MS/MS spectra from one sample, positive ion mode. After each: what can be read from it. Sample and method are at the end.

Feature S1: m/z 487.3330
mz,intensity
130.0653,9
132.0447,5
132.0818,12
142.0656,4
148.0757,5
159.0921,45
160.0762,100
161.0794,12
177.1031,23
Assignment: Tentatively the lipid FA 22:6 amide of serotonin (C32H42N2O2, [M+H]+). Confidence 0.60. Eluted at 8.6 min.
Fragment ions: 177.1031 C10H13N2O+ | 160.0762 C10H10NO+ | 159.0921 C10H11N2+ | 148.0757 C9H10NO+ | 142.0656 C10H8N+ | 132.0818 C9H10N+ | 132.0447 C8H6NO+ | 130.0653 C9H8N+

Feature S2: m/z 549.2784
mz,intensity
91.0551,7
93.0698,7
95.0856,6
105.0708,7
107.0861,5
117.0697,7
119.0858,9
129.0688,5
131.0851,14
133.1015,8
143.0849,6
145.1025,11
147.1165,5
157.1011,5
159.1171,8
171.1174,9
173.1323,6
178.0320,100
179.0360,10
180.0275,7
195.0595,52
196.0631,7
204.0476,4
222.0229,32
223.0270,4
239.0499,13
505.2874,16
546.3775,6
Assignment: Mass differences fit CO2 to 505.2874. Fragments with one fitting formula: 173.1323 C13H17+, 171.1174 C13H15+, 159.1171 C12H15+, 147.1165 C11H15+, 133.1015 C10H13+, 131.0851 C10H11+, 119.0858 C9H11+, 117.0697 C9H9+, 95.0856 C7H11+, 93.0698 C7H9+, 91.0551 C7H7+. No formula scored well. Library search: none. Eluted at 8.0 min.

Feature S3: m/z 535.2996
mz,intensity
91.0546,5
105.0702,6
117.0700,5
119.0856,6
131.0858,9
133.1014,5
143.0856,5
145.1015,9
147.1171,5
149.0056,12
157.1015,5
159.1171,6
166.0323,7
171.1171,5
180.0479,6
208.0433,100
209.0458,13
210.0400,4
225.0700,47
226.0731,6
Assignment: Fragments with one fitting formula: 159.1171 C12H15+, 145.1015 C11H13+, 133.1014 C10H13+, 131.0858 C10H11+, 119.0856 C9H11+, 105.0702 C8H9+, 91.0546 C7H7+. No formula scored well. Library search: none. Eluted at 8.1 min.

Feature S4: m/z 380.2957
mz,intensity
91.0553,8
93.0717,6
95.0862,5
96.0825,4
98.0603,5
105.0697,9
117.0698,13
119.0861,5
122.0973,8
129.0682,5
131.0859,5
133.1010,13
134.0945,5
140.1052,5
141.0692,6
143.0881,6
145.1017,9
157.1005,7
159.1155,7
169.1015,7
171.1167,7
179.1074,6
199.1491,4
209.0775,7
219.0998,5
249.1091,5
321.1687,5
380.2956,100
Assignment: Best ion formula, uncertain: C26H38NO+. Confidence 0.54. Eluted at 8.4 min.
Fragment ions: 380.2956 C26H38NO+ (precursor) | 199.1491 C15H19+ | 171.1167 C13H15+ | 169.1015 C13H13+ | 157.1005 C12H13+ | 145.1017 C11H13+ | 141.0692 C11H9+ | 133.1010 C10H13+ | 131.0859 C10H11+ | 122.0973 C8H12N+ | 119.0861 C9H11+ | 117.0698 C9H9+ | 105.0697 C8H9+ | 98.0603 C5H8NO+ | 95.0862 C7H11+ | 91.0553 C7H7+

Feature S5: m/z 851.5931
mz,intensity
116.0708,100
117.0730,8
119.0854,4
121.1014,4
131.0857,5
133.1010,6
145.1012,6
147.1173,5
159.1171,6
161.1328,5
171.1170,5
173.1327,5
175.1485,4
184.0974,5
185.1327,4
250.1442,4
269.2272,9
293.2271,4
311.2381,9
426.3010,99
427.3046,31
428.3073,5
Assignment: Best ion formula, uncertain: C54H79N2O6+. This ion alone may not settle the call. Confidence 0.74. Eluted at 8.2 min.
Fragment ions: 426.3010 C27H40NO3+ | 311.2381 C22H31O+ | 293.2271 C22H29+ | 269.2272 C20H29+ | 250.1442 C14H20NO3+ | 185.1327 C14H17+ | 184.0974 C9H14NO3+ | 175.1485 C13H19+ | 173.1327 C13H17+ | 171.1170 C13H15+ | 161.1328 C12H17+ | 159.1171 C12H15+ | 147.1173 C11H15+ | 145.1012 C11H13+ | 133.1010 C10H13+ | 131.0857 C10H11+ | 121.1014 C9H13+ | 119.0854 C9H11+ | 116.0708 C5H10NO2+

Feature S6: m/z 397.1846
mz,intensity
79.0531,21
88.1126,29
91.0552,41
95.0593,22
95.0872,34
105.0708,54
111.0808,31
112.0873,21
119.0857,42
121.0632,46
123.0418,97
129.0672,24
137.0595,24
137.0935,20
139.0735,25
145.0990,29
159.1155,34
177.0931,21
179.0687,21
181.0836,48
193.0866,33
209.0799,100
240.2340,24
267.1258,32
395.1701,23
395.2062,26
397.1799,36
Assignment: Fragments with one fitting formula: 119.0857 C9H11+, 111.0808 C7H11O+, 88.1126 C5H14N+. No formula scored well. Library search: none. Eluted at 9.5 min.

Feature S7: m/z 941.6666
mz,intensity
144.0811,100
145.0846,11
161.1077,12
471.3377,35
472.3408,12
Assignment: Best ion formula, uncertain: C64H85N4O2+. This ion alone may not settle the call. Confidence 0.73. Eluted at 8.8 min.
Fragment ions: 471.3377 C32H43N2O+ | 161.1077 C10H13N2+ | 144.0811 C10H10N+

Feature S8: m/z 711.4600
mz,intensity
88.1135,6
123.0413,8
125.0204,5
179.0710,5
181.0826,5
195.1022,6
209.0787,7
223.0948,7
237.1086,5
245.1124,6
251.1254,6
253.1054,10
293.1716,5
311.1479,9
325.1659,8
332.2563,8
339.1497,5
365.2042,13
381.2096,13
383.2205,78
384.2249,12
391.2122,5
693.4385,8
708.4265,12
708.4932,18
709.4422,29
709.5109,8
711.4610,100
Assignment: No formula scored well. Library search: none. Eluted at 9.4 min.

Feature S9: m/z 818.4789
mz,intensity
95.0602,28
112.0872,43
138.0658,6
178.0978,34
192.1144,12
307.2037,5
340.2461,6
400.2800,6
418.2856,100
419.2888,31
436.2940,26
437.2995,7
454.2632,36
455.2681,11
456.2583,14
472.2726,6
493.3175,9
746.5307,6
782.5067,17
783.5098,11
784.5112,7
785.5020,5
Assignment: Fragments with one fitting formula: 138.0658 C6H8N3O+, 112.0872 C5H10N3+, 95.0602 C5H7N2+. No formula scored well. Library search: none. Eluted at 8.8 min.

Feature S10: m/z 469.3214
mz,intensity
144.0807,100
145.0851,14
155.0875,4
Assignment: Ion C32H41N2O+, likely [M+H]+ of C32H40N2O; structure open. Confidence 0.75. Eluted at 8.1 min.
Fragment ions: 144.0807 C10H10N+

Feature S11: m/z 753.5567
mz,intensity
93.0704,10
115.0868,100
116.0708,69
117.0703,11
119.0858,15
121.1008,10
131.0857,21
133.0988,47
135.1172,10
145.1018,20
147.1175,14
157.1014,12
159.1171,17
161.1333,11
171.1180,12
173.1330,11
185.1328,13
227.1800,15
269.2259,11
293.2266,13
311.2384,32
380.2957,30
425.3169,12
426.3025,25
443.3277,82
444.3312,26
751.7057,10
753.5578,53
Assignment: [M+H]+ of C49H72N2O4; probably CCC=CCC=CCC=CCC=CCC=CCC=CCCC(=O)NCCCC(NC(=O)CCC=CCC=CCC=CCC=CCC=CCC=CCC)C(=O)O or a near isomer. Confidence 0.73. Eluted at 9.9 min.
Chance of each structure for C49H72N2O4 [M+H]+: CCC=CCC=CCC=CCC=CCC=CCC=CCCC(=O)NCCCC(NC(=O)CCC=CCC=CCC=CCC=CCC=CCC=CCC)C(=O)O, p=73% | none of these, p=27%
Fragment ions: 753.5578 C49H73N2O4+ (precursor) | 443.3277 C27H43N2O3+ | 426.3025 C27H40NO3+ | 425.3169 C27H41N2O2+ | 380.2957 C26H38NO+ | 311.2384 C22H31O+ | 293.2266 C22H29+ | 269.2259 C20H29+ | 227.1800 C17H23+ | 185.1328 C14H17+ | 173.1330 C13H17+ | 171.1180 C13H15+ | 161.1333 C12H17+ | 159.1171 C12H15+ | 157.1014 C12H13+ | 147.1175 C11H15+ | 145.1018 C11H13+ | 135.1172 C10H15+ | 131.0857 C10H11+ | 121.1008 C9H13+ | 119.0858 C9H11+ | 117.0703 C9H9+ | 116.0708 C5H10NO2+ | 115.0868 C5H11N2O+ | 93.0704 C7H9+

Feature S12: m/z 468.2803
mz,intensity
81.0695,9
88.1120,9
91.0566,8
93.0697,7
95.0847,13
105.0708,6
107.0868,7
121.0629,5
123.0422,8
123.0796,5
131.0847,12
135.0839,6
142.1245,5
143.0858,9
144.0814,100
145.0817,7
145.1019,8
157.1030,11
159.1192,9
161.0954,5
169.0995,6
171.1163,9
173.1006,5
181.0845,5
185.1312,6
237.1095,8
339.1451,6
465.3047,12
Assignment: Fragments with one fitting formula: 171.1163 C13H15+, 145.1019 C11H13+, 144.0814 C10H10N+, 143.0858 C11H11+, 93.0697 C7H9+, 88.1120 C5H14N+, 81.0695 C6H9+. No formula scored well. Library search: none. Eluted at 9.0 min.

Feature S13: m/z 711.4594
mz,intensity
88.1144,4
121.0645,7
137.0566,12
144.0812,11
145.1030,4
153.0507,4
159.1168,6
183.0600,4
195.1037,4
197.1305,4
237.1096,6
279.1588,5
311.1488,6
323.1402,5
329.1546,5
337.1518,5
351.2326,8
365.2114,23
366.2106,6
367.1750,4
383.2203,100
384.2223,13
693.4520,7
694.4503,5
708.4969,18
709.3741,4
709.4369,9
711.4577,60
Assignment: Fragments with one fitting formula: 159.1168 C12H15+, 144.0812 C10H10N+. No formula scored well. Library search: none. Eluted at 9.2 min.

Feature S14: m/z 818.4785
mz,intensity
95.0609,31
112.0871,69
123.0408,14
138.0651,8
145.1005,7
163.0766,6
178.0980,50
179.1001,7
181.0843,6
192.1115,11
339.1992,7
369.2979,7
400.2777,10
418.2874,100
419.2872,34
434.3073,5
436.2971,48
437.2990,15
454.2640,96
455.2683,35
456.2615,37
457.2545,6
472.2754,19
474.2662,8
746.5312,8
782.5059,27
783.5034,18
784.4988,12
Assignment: Fragments with one fitting formula: 112.0871 C5H10N3+, 95.0609 C5H7N2+. No formula scored well. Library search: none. Eluted at 8.7 min.

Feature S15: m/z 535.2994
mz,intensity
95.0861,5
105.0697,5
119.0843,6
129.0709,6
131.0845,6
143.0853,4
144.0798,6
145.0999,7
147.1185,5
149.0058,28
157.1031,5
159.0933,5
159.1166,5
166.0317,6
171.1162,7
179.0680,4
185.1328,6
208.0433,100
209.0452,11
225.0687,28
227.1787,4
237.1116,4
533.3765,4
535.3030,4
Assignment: Fragments with one fitting formula: 159.1166 C12H15+, 95.0861 C7H11+. No formula scored well. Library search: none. Eluted at 8.1 min.

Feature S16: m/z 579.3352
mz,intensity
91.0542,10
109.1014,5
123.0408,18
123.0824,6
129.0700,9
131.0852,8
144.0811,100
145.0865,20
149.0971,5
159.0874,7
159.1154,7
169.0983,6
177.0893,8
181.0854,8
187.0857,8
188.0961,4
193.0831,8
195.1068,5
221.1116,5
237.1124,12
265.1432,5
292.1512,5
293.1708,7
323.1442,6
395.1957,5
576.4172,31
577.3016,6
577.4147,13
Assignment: Fragments with one fitting formula: 144.0811 C10H10N+, 131.0852 C10H11+, 129.0700 C10H9+, 91.0542 C7H7+. No formula scored well. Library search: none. Eluted at 8.8 min.

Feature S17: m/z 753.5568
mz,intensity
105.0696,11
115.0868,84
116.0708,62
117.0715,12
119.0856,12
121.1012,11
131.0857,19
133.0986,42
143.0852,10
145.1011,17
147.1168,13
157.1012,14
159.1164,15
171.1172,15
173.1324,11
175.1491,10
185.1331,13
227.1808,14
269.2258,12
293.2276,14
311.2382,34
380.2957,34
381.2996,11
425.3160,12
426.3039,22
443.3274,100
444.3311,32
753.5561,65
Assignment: [M+H]+ of C49H72N2O4; probably CCC=CCC=CCC=CCC=CCC=CCC=CCCC(=O)NCCCC(NC(=O)CCC=CCC=CCC=CCC=CCC=CCC=CCC)C(=O)O or a near isomer. Confidence 0.73. Eluted at 9.8 min.
Chance of each structure for C49H72N2O4 [M+H]+: CCC=CCC=CCC=CCC=CCC=CCC=CCCC(=O)NCCCC(NC(=O)CCC=CCC=CCC=CCC=CCC=CCC=CCC)C(=O)O, p=73% | none of these, p=27%
Fragment ions: 753.5561 C49H73N2O4+ (precursor) | 443.3274 C27H43N2O3+ | 426.3039 C30H38N2+• | 425.3160 C27H41N2O2+ | 380.2957 C26H38NO+ | 311.2382 C22H31O+ | 293.2276 C22H29+ | 269.2258 C20H29+ | 227.1808 C17H23+ | 185.1331 C14H17+ | 175.1491 C13H19+ | 173.1324 C13H17+ | 171.1172 C13H15+ | 159.1164 C12H15+ | 157.1012 C12H13+ | 147.1168 C11H15+ | 145.1011 C11H13+ | 143.0852 C11H11+ | 131.0857 C10H11+ | 121.1012 C9H13+ | 119.0856 C9H11+ | 116.0708 C5H10NO2+ | 115.0868 C5H11N2O+ | 105.0696 C8H9+

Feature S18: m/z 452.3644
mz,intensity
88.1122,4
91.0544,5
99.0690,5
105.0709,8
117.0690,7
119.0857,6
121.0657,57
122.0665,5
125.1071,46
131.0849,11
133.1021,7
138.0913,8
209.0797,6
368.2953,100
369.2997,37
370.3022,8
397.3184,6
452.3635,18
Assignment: Ion C29H46N3O+, likely [M+H]+ of C29H45N3O; structure open. Confidence 0.88. Eluted at 8.4 min.
Fragment ions: 452.3635 C29H46N3O+ (precursor) | 368.2953 C25H38NO+ | 138.0913 C8H12NO+ | 133.1021 C10H13+ | 131.0849 C10H11+ | 125.1071 C7H13N2+ | 121.0657 C8H9O+ | 119.0857 C9H11+ | 105.0709 C8H9+ | 91.0544 C7H7+ | 88.1122 C5H14N+

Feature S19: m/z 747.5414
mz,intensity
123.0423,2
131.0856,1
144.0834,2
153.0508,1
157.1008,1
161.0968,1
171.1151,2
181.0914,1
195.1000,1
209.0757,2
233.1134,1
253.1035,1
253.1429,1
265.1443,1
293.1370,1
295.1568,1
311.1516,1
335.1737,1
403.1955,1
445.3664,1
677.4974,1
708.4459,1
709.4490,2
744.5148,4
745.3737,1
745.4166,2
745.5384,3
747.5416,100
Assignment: Fragments with one fitting formula: 157.1008 C12H13+, 131.0856 C10H11+. No formula scored well. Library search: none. Eluted at 9.4 min.

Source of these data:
MS platform: maXis
Preparation in this study: Fatty acids chemically coupled to amines; crude mixtures analysed by LC-MS/MS on a Bruker maXis Q-ToF in positive mode, Kinetex polar C18 column, water/acetonitrile with 0.1% formic acid gradient.
Run type: standard
Method: LC-MS/MS positive mode, maXis Q-ToF
Material: synthetic N-acyl amide mixture from C22:6 fatty acid
Project: Synthetic mixtures of acyl amides
Accession: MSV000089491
